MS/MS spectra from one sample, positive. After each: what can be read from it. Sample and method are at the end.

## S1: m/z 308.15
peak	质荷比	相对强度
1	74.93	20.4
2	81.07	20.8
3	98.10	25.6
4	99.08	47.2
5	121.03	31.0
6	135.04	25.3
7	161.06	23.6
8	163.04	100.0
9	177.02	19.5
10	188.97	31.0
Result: Tentative composition C16H22NO5+. Confidence 0.52. Eluted at 2.2 min.

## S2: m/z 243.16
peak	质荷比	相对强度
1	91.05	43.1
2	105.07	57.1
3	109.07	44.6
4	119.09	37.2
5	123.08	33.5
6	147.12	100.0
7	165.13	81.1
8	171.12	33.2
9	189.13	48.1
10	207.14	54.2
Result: Ion C13H23O4+, likely [M+H]+ of C13H22O4; structure open. Confidence 0.85. Eluted at 2.6 min.

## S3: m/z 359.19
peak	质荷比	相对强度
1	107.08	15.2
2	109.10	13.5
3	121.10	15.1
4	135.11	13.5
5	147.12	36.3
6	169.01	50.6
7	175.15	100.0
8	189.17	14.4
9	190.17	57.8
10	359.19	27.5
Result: Tentative composition C21H27O5+. Confidence 0.89. Eluted at 2.9 min.
Ranked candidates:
- 0.30 CC12CCC3C(C)(C)C(O)CCC3(C)C1Cc1c(oc(C(=O)O)cc1=O)O2 as [M+H-H2O]+
- 0.05 CC1(C)C=CCC2(C)C1CCC1(C)Oc3oc(C(=O)O)cc(=O)c3CC12 as [M+H]+ (in silico)
- 0.65 other

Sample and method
MS platform: Maxis II HD Bruker q-TOF
Preparation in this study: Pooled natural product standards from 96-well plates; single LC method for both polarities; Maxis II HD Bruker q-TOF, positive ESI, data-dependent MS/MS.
Run type: standard
Project: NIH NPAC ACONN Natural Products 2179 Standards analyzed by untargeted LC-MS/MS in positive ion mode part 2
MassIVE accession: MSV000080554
